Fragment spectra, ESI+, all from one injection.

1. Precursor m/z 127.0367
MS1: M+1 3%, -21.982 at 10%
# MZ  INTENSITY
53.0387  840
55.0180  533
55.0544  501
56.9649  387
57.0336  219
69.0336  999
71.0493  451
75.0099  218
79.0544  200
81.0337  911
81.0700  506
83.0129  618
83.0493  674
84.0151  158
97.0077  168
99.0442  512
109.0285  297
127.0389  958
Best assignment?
Fragments with one fitting formula: 83.0129 C4H3O2+, 71.0493 C4H7O+, 57.0336 C3H5O+, 55.0544 C4H7+, 55.0180 C3H3O+. It comes off at 120 s. Energy setting: 35.

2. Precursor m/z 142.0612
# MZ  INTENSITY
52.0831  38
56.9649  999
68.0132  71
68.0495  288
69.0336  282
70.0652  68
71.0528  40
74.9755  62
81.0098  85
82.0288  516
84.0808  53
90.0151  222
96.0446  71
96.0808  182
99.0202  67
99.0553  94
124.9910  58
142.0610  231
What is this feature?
Fragments with one fitting formula: 99.0553 C4H7N2O+, 96.0446 C5H6NO+, 82.0288 C4H4NO+, 70.0652 C4H8N+, 69.0336 C4H5O+, 68.0495 C4H6N+, 68.0132 C3H2NO+. The spectrum may be mixed. It comes off at 122 s. Energy setting: 35.

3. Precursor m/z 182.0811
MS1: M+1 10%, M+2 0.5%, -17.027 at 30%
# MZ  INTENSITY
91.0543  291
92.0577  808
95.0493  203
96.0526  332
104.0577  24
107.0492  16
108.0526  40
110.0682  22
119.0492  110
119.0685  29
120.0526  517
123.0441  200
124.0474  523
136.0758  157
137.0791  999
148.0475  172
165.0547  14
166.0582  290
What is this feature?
The ion is C9H12NO3+. Some main peaks are unassigned, so the spectrum may be mixed. It comes off at 130 s. Energy setting: 35.

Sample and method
Mass spectrometer: Thermo Orbitrap ID-X tribrid
Run type: pooled QC
This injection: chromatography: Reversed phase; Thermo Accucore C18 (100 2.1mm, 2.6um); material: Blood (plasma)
Study: Metabolomics of COVID patients
